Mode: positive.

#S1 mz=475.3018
[131.0869,8] "C10H11+";
[152.0154,9];
[161.0964,31] "C11H13O+";
[179.1067,100] "C11H15O2+";
[180.1101,13];
[189.0916,12] "C12H13O2+";
[197.1357,8];
[207.1006,11];
[215.1456,19];
[216.1454,14];
[233.1546,20] "C15H21O2+";
[243.1418,19];
[285.2222,12] "C20H29O+";
[303.2305,28]
Annotation: Ion formula probably C28H43O6+. A better scan would help confirm this. Eluted at 383 s.

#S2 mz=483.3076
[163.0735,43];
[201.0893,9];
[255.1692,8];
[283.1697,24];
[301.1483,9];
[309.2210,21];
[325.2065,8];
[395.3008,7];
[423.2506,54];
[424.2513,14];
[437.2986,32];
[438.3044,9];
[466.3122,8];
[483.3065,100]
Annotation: Not annotated. Eluted at 405 s.

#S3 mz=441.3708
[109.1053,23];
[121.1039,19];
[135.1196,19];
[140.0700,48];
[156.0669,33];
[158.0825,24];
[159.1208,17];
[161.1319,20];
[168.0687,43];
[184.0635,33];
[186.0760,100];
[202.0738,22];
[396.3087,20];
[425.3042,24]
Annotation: Low-mass fragments fit 158.0825 C7H12NO3+, 156.0669 C7H10NO3+. Eluted at 393 s.

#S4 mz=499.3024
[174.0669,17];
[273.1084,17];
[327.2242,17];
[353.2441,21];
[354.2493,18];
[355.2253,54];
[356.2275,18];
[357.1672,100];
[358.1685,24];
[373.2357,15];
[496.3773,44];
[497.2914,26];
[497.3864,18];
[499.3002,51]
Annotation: Losses from the precursor: C6H10O4 to 353.2441. Eluted at 409 s.

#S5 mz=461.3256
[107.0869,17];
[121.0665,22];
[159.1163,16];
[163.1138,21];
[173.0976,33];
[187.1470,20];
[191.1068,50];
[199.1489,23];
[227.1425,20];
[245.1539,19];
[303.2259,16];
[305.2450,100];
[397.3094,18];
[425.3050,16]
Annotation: Ion formula C28H45O5+; adduct and structure open. Eluted at 395 s.

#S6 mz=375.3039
[157.1024,31] "C12H13+";
[195.1175,32] "C15H15+";
[197.1364,19];
[208.1240,22] "C16H16+•";
[209.1349,46];
[211.1479,26] "C16H19+";
[223.1486,34] "C17H19+";
[234.1417,19] "C18H18+•";
[235.1476,72] "C18H19+";
[236.1568,18] "C18H20+•";
[249.1643,76] "C19H21+";
[250.1710,100] "C19H22+•";
[251.1805,45] "C19H23+";
[375.3037,86] "precursor"
Annotation: Ion formula probably C28H39+. This ion alone may not settle the call. Eluted at 394 s.

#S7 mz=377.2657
[142.0780,13] "C11H10+•";
[157.1019,100] "C12H13+";
[158.1068,9];
[159.1174,42] "C12H15+";
[183.1151,12];
[202.1073,8];
[223.1484,7];
[251.1813,14];
[252.1869,11];
[253.1924,8];
[311.2943,10];
[368.3554,8];
[375.3014,11];
[377.2703,10] "precursor"
Annotation: Likely the lipid MG 18:2 (C21H38O4, [M+Na]+). This ion alone may not settle the call. Eluted at 416 s.

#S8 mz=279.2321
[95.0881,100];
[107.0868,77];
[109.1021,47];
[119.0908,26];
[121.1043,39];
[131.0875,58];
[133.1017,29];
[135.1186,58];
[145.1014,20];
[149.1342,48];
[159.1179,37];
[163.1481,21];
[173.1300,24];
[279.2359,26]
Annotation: Ion formula C18H31O2+; adduct and structure open. A better scan would help confirm this. Much of the strong signal is not assigned to this ion. Eluted at 390 s.

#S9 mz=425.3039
[133.1013,52] "C10H13+";
[143.0875,38];
[145.1030,41];
[147.1201,41];
[159.1177,40] "C12H15+";
[173.0972,85] "C12H13O+";
[185.1331,46] "C14H17+";
[187.1124,100] "C13H15O+";
[191.1074,95] "C12H15O2+";
[197.1318,47];
[211.1455,43];
[227.1444,41] "C16H19O+";
[237.1644,38] "C18H21+";
[267.1731,67]
Annotation: Ion formula probably C28H41O3+. Eluted at 411 s.

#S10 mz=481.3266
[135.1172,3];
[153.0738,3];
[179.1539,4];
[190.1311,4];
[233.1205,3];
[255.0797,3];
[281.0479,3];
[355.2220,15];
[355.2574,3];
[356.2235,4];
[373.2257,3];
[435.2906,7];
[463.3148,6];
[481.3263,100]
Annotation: Low-mass fragments fit 135.1172 C10H15+. Eluted at 433 s.

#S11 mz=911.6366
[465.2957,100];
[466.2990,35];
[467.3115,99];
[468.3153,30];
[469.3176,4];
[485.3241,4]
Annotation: Ion formula probably C56H88NaO8+. Eluted at 408 s.

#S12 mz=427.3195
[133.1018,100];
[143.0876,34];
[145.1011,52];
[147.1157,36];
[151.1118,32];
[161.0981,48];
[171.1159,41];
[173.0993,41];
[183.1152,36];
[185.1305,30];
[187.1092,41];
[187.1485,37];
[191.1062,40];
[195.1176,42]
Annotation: Ion formula C28H43O3+; adduct and structure open. A better scan would help confirm this. Eluted at 412 s.

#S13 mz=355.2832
[95.0870,94];
[105.0724,25];
[109.1022,81] "C8H13+";
[121.1006,27] "C9H13+";
[123.1171,37] "C9H15+";
[135.1184,36] "C10H15+";
[137.1319,27] "C10H17+";
[147.1174,45] "C11H15+";
[161.1323,49] "C12H17+";
[163.1497,33] "C12H19+";
[175.1460,29];
[245.2290,41];
[263.2370,100] "C18H31O+";
[337.2749,34] "C21H37O3+"
Annotation: Ion C21H39O4+, likely [M+H]+ of C21H38O4; structure open. Eluted at 416 s.

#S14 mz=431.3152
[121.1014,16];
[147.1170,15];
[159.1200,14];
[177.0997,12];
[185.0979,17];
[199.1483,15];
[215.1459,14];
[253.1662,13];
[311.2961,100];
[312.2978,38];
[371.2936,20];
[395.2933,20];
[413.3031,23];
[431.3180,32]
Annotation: Ion formula C27H43O4+; adduct and structure open. Eluted at 415 s.

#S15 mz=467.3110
[145.1019,1] "C11H13+";
[201.0925,3] "C13H13O2+";
[213.0886,2] "C12H14NaO2+";
[239.1010,2];
[267.1382,2] "C16H20NaO2+";
[281.1911,2] "C20H25O+";
[295.1655,2];
[323.1999,3] "C20H28NaO2+";
[338.2231,16] "C21H31NaO2+•";
[339.2303,8] "C21H32NaO2+";
[449.2977,5];
[450.3025,3];
[465.2933,14];
[467.3129,100] "precursor"
Annotation: Ion formula probably C28H44NaO4+. This ion alone may not settle the call. Eluted at 407 s.

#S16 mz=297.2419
[95.0888,100];
[107.0879,39];
[109.1024,53] "C8H13+";
[121.1023,68] "C9H13+";
[123.1170,31] "C9H15+";
[131.0861,34] "C10H11+";
[135.1187,81];
[147.1161,34];
[149.1339,89] "C11H17+";
[161.1328,28] "C12H17+";
[173.1351,33];
[243.2103,36] "C18H27+";
[261.2222,33] "C18H29O+";
[279.2334,28] "C18H31O2+"
Annotation: Ion formula C18H33O3+; adduct and structure open. Eluted at 389 s.

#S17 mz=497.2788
[164.0419,2];
[184.0718,3] "C7H10N3O3+";
[235.0520,4];
[281.2055,1];
[309.1163,2] "C16H21O4S+";
[355.2193,3];
[385.1570,4] "C16H25N4O5S+";
[441.2152,36] "C20H33N4O5S+";
[442.2181,10];
[443.2203,1];
[479.2810,3];
[494.5594,1];
[497.2779,100] "precursor"
Annotation: [M+H]+ of C24H40N4O5S; best candidate, uncertain: Cc1c(C)c(S(=O)(=O)NC(N)=NCCCC(N)C(=O)OC(C)(C)C)c(C)c2c1OC(C)(C)CC2. A better scan would help confirm this. Eluted at 419 s.
Possible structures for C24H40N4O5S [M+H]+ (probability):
- Cc1c(C)c(S(=O)(=O)NC(N)=NCCCC(N)C(=O)OC(C)(C)C)c(C)c2c1OC(C)(C)CC2, p=0.53
- something else, p=0.47

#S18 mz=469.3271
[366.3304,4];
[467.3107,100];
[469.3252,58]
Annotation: Formula candidates: C25H45N2O6+ (52% of fragment height). Eluted at 412 s.

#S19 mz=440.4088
[102.0936,15];
[143.0883,8];
[169.1013,9];
[171.1176,25] "C13H15+";
[189.1281,7] "C13H17O+";
[283.2632,74] "C18H35O2+";
[284.2656,16];
[300.2895,14] "C18H38NO2+";
[340.3200,100] "C21H42NO2+";
[341.3238,23];
[407.2941,7];
[424.3545,6];
[425.3036,8];
[440.4088,35] "precursor"
Annotation: Ion C27H54NO3+, likely [M+H]+ of C27H53NO3; structure open. Likely class: Fatty Acyls. Eluted at 405 s.
Possible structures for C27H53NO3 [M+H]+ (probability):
- CCCCCCCCCCCCCCCC(=O)OCCN1C(C)(C)CC(O)CC1(C)C (in silico), p=0.21
- something else, p=0.79

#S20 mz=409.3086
[131.0858,54] "C10H11+";
[145.1023,85] "C11H13+";
[171.1164,67] "C13H15+";
[183.1169,82] "C14H15+";
[185.1331,82] "C14H17+";
[197.1304,100];
[199.1498,88] "C15H19+";
[209.1311,91];
[211.1469,57];
[225.1627,56];
[237.1646,58] "C18H21+";
[239.1788,68] "C18H23+";
[361.2549,78] "C26H33O+";
[409.3121,51] "precursor"
Annotation: Ion formula probably C28H41O2+. Eluted at 412 s.

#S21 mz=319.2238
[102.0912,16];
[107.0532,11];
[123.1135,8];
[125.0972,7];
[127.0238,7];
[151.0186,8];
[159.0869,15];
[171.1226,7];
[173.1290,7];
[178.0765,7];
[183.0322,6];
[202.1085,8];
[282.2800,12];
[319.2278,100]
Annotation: Ion formula C18H32NaO3+; adduct and structure open. This ion alone may not settle the call. Eluted at 391 s.

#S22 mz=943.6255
[184.0696,4];
[319.2234,11] "C18H32NaO3+";
[423.2516,4];
[465.2966,6] "C28H42NaO4+";
[467.3110,14];
[468.3202,4];
[479.3074,4];
[481.3059,5];
[483.3068,100];
[484.3144,29];
[485.3148,7];
[497.2946,9] "C30H41O6+";
[499.3023,8];
[682.6342,9]
Annotation: Ion formula probably C56H88NaO10+. A better scan would help confirm this. Eluted at 406 s.

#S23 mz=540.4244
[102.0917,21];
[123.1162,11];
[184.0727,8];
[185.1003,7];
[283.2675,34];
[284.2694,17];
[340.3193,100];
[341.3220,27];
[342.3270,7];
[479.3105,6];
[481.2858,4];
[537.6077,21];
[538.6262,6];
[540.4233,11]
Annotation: Ion formula probably C31H58NO6+. A better scan would help confirm this. Eluted at 412 s.

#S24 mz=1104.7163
[282.2742,3];
[300.2888,3];
[664.6218,7];
[682.6359,100] "C42H84NO5+";
[683.6376,43];
[684.6465,11] "C42H87NO3P+";
[685.6384,4] "C42H85O6+"
Annotation: [M+H]+ of C54H106NO19P; a weak lead is MIPC-D (C24), CCCCCCCCCCCCCCCCCCCCCC(O)C(O)C(=O)NC(COP(=O)(O)OC1C(O)C(O)C(O)C(O)C1OC1OC(CO)C(O)C(O)C1O)C(O)C(O)CCCCCCCCCCCCCC or something close to it. Eluted at 427 s.
Possible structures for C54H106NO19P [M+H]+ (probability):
- MIPC-D (C24), CCCCCCCCCCCCCCCCCCCCCC(O)C(O)C(=O)NC(COP(=O)(O)OC1C(O)C(O)C(O)C(O)C1OC1OC(CO)C(O)C(O)C1O)C(O)C(O)CCCCCCCCCCCCCC, p=0.17
- something else, p=0.83

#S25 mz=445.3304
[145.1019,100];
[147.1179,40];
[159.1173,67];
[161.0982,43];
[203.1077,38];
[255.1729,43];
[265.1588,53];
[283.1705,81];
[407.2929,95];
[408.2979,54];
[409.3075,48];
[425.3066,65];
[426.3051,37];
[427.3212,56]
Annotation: Ion formula C28H45O4+; adduct and structure open. A better scan would help confirm this. Eluted at 408 s.

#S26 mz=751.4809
[317.2101,1];
[457.2896,1];
[459.2436,2] "C19H39O12+";
[583.2955,2] "C24H48NaO14+";
[693.4781,3];
[694.4839,1];
[749.4711,1];
[751.4826,100] "precursor"
Annotation: Ion C36H72NaO14+, likely [M+Na]+ of C36H72O14; structure open. A better scan would help confirm this. Eluted at 384 s.
Possible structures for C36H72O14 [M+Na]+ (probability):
- CCCCCCCCCCCCOCCOCCOCCOCCOCCOCCOCCOCCOCCOCCOCCOCC(=O)O, p=0.36
- something else, p=0.64

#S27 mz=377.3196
[142.0765,11];
[149.1332,15] "C11H17+";
[157.1015,100] "C12H13+";
[158.1068,13];
[159.1166,42] "C12H15+";
[209.1332,12] "C16H17+";
[211.1461,12];
[235.1467,11];
[249.1635,17] "C19H21+";
[250.1714,18] "C19H22+•";
[251.1787,18] "C19H23+";
[252.1865,15] "C19H24+•";
[375.3044,14];
[377.3199,52] "precursor"
Annotation: Ion formula probably C28H41+. Eluted at 417 s.

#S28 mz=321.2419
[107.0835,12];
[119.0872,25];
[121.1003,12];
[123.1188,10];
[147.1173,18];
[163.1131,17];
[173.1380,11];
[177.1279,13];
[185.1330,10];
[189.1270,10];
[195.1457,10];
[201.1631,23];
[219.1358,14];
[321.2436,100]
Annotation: Ion formula C20H33O3+; adduct and structure open. Eluted at 411 s.

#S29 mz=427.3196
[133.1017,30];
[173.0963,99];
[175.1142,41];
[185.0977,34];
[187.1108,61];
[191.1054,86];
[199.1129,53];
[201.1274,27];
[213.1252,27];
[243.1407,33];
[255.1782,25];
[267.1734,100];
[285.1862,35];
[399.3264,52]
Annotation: Ion formula probably C28H43O3+. A better scan would help confirm this. Eluted at 386 s.

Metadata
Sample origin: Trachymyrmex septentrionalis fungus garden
Acquired on: maXis
Study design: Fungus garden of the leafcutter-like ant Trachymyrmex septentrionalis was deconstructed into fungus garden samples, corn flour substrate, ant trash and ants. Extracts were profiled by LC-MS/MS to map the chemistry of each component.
Extract: dichloromethane:methanol 2:1
Method: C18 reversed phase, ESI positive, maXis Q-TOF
Material: fungus garden
Dataset: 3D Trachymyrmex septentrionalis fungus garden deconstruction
